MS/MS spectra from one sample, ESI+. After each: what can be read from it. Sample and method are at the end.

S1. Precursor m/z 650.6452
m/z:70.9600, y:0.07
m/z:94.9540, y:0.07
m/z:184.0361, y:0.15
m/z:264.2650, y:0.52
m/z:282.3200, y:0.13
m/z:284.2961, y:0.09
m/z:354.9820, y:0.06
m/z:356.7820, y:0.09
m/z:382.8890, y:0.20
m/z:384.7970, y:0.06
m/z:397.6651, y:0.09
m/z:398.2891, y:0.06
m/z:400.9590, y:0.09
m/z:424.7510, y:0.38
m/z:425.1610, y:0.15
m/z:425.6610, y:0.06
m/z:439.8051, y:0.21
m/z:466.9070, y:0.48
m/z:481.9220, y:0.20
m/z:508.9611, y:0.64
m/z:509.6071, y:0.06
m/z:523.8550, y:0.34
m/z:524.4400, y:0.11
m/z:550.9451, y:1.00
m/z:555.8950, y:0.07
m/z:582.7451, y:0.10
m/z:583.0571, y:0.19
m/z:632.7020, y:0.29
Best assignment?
Ion formula probably C42H84NO3+. Some main peaks are unassigned, so the spectrum may be mixed. tR 46.2 min.

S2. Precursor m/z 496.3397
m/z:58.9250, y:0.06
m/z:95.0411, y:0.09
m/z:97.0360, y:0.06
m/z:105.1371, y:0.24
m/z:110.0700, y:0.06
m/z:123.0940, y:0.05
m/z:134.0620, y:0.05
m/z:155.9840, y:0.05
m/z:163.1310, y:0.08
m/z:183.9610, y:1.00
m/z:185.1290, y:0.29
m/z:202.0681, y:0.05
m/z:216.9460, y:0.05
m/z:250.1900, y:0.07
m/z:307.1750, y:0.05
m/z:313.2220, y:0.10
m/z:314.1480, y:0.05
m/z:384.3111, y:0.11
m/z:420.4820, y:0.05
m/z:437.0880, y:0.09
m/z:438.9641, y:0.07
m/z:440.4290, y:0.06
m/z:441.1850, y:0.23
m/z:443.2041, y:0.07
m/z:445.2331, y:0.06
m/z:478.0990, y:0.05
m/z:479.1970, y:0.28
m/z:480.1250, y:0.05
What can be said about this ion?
Ion formula probably C24H51NO7P+. A better scan would help confirm this. Some main peaks are unassigned, so the spectrum may be mixed. tR 46.2 min.

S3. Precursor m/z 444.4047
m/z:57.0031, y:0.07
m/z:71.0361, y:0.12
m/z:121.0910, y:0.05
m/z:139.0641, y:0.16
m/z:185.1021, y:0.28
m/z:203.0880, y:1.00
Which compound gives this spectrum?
Composition C26H54NO4+; not identified further. A better scan would help confirm this. Some main peaks are unassigned, so the spectrum may be mixed. tR 46.2 min.

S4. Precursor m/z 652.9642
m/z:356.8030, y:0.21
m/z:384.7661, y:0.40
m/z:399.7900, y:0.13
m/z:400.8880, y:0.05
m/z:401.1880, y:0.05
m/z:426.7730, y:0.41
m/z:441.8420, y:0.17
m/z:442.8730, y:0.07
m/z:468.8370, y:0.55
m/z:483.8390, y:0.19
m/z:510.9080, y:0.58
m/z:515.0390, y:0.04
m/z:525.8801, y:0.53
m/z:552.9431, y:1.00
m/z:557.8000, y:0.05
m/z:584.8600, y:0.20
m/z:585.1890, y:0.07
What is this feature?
Likely inorganic or metal-containing ion. tR 46.2 min.

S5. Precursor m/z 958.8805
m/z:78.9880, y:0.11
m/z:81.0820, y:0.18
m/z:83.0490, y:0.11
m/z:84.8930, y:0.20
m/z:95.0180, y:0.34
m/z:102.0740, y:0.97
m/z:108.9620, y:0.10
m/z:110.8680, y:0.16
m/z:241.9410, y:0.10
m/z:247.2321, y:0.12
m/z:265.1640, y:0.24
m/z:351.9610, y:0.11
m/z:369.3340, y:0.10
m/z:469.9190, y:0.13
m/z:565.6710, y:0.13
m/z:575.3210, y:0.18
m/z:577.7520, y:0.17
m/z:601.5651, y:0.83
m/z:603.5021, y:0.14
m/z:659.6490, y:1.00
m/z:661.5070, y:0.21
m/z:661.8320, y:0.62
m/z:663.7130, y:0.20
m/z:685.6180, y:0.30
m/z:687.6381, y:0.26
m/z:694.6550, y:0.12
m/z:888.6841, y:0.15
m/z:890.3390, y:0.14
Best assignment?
Ion formula probably C61H116NO6+. tR 46.2 min.

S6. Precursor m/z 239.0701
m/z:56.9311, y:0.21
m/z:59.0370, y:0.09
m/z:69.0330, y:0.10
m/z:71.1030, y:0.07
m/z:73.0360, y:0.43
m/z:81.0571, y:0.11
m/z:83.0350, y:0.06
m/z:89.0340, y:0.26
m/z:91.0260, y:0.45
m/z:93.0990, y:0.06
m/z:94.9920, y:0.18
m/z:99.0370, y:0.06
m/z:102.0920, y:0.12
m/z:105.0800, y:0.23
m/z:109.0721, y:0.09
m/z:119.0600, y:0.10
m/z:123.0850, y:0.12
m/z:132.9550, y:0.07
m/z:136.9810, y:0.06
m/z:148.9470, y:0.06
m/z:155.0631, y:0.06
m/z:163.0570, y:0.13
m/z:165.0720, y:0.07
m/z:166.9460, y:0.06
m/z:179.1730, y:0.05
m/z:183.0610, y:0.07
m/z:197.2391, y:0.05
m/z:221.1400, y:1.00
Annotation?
Unassigned. tR 46.2 min.

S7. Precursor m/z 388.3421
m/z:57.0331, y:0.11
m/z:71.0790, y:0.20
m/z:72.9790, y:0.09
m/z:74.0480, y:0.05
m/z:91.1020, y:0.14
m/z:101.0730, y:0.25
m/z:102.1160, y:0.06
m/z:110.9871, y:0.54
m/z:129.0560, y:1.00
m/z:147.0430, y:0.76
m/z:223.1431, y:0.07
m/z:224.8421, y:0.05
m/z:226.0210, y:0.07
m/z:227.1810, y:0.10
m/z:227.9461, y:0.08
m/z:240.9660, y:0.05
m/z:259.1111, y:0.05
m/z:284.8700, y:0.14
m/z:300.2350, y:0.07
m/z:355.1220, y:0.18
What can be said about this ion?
Ion formula probably C22H46NO4+. tR 46.2 min.

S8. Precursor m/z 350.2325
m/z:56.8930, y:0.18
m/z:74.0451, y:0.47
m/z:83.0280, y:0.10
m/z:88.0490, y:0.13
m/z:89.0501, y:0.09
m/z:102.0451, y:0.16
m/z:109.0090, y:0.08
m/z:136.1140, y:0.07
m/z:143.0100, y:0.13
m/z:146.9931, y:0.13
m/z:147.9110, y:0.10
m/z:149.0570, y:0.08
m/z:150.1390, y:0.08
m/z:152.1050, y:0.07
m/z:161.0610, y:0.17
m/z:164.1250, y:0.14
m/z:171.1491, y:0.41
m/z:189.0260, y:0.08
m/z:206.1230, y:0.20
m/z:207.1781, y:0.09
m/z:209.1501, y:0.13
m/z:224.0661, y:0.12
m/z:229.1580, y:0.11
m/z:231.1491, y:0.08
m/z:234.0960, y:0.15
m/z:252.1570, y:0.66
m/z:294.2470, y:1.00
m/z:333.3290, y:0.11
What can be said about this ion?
Ion formula probably C20H32NO4+. Some main peaks are unassigned, so the spectrum may be mixed. tR 46.2 min.

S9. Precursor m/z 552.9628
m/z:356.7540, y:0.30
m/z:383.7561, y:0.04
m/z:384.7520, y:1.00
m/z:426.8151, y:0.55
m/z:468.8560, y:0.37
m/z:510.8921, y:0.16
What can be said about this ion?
Likely inorganic or metal-containing ion. tR 46.2 min.

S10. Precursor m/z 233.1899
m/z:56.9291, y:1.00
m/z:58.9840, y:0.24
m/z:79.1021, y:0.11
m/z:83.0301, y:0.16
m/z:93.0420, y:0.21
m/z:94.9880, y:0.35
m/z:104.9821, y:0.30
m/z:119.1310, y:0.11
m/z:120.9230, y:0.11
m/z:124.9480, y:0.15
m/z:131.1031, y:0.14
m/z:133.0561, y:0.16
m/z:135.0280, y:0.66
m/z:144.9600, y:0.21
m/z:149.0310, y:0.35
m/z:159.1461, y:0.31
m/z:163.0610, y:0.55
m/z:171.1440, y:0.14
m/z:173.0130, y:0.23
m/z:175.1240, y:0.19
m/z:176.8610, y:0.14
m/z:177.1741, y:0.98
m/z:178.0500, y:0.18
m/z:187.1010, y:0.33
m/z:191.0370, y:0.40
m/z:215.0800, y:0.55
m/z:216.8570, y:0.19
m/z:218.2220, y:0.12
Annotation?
Ion formula probably C16H25O+. Some main peaks are unassigned, so the spectrum may be mixed. tR 46.2 min.

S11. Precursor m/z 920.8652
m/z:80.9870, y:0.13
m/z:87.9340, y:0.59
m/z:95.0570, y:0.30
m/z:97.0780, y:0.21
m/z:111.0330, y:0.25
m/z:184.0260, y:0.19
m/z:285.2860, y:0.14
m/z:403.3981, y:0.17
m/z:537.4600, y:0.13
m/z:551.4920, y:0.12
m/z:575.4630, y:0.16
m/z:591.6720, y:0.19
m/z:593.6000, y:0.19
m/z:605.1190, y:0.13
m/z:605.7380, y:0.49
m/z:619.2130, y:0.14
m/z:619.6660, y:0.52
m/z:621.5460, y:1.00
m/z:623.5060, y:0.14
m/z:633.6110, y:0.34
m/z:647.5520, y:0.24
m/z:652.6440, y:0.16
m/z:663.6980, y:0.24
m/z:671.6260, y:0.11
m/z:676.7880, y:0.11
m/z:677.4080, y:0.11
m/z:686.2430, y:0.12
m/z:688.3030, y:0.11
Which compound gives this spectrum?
Ion formula probably C58H114NO6+. tR 46.2 min.

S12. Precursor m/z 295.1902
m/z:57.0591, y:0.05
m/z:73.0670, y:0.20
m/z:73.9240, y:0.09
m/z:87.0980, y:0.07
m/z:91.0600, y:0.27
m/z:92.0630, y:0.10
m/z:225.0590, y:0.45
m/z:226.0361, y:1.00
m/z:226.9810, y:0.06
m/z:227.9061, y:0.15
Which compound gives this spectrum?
Likely siloxane background ion. A better scan would help confirm this. tR 46.2 min.

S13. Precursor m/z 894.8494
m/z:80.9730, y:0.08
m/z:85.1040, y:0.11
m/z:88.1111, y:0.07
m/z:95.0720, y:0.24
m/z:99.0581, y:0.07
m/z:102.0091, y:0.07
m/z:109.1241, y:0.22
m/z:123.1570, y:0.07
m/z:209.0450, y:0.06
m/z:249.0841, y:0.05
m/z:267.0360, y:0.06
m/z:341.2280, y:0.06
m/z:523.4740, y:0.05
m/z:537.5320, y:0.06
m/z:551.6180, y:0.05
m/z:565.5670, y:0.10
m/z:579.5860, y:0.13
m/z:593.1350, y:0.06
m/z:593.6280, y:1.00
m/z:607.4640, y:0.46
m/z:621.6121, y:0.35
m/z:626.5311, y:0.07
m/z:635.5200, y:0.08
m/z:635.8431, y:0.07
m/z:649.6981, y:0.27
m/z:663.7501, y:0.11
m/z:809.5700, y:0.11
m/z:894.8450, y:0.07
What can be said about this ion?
Ion formula probably C56H112NO6+. tR 46.2 min.

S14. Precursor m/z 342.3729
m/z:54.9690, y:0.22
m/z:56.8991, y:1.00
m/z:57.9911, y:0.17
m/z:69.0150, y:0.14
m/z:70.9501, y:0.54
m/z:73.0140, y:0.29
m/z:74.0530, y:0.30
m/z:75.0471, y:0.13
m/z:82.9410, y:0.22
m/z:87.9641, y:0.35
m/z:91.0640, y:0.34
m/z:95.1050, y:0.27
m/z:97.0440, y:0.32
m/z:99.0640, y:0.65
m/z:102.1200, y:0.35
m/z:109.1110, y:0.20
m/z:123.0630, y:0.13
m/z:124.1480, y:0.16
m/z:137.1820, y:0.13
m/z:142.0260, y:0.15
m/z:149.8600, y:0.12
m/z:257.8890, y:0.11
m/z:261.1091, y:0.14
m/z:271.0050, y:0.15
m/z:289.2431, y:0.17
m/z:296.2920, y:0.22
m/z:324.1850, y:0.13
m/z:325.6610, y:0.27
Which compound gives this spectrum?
Unassigned. tR 46.2 min.

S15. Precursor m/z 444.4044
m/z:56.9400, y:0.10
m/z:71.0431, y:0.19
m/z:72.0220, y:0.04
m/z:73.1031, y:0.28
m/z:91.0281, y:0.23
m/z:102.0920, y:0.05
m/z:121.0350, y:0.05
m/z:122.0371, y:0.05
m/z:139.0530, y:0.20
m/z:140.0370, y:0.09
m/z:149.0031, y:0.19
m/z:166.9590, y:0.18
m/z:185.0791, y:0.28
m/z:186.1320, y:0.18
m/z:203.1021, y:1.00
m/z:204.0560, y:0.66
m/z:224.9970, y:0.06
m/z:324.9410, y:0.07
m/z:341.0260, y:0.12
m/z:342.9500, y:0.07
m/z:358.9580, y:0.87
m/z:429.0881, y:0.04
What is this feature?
Ion formula probably C26H54NO4+. Some main peaks are unassigned, so the spectrum may be mixed. tR 46.2 min.

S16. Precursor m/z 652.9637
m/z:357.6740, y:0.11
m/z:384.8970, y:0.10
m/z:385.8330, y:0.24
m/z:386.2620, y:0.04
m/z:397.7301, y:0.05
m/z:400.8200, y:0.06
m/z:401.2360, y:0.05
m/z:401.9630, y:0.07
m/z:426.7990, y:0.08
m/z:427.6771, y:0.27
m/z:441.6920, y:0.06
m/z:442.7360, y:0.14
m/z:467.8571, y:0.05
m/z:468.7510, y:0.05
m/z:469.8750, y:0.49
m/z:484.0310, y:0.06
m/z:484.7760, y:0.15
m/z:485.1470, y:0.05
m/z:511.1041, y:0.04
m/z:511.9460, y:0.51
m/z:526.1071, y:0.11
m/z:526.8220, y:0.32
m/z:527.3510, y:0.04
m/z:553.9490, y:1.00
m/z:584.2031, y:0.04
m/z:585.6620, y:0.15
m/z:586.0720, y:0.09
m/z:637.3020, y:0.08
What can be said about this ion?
Likely inorganic or metal-containing ion. tR 46.2 min.

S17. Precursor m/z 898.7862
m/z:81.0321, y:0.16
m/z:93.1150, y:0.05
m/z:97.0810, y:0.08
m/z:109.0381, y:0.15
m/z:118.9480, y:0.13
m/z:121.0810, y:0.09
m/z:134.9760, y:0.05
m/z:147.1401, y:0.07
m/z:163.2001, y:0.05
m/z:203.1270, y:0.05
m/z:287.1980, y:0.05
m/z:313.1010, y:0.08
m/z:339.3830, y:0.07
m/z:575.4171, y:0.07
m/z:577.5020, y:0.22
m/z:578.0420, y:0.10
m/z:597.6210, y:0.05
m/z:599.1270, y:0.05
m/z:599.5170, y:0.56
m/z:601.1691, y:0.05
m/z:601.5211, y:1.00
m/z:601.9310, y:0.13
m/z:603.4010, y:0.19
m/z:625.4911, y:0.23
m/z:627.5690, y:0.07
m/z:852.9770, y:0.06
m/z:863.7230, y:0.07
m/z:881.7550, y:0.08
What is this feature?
Composition C57H104NO6+; not identified further. tR 46.2 min.

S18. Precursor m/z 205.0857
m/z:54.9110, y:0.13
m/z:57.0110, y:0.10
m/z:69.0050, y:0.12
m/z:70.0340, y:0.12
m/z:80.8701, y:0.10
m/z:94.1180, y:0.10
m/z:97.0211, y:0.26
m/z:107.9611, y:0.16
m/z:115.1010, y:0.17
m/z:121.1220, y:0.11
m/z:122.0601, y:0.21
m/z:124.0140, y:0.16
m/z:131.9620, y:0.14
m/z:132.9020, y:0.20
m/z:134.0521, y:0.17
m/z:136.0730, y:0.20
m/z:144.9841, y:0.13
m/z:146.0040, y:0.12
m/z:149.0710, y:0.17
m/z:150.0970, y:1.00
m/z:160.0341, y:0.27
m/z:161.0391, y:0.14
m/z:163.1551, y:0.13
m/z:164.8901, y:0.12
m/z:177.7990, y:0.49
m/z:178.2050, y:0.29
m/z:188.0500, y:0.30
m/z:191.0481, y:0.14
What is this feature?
Unassigned. tR 46.2 min.

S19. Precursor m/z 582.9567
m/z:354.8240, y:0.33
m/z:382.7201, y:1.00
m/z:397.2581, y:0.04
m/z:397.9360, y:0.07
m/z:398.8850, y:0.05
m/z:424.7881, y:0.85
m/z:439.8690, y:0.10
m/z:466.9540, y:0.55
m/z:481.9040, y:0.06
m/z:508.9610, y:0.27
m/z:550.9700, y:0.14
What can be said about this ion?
Likely inorganic or metal-containing ion. tR 46.2 min.

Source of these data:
Organism: Homo sapiens
Mass spectrometer: Orbitrap Eclipse
Preparation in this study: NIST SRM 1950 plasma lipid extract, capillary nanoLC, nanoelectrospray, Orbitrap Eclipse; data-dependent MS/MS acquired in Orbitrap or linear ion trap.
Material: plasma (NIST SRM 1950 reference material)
Method: MS/MS in quadrupole linear ion trap
Study: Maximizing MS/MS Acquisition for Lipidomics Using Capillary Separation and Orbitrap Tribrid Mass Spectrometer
Tags: lipidomics, nanoLC, tribrid instrument
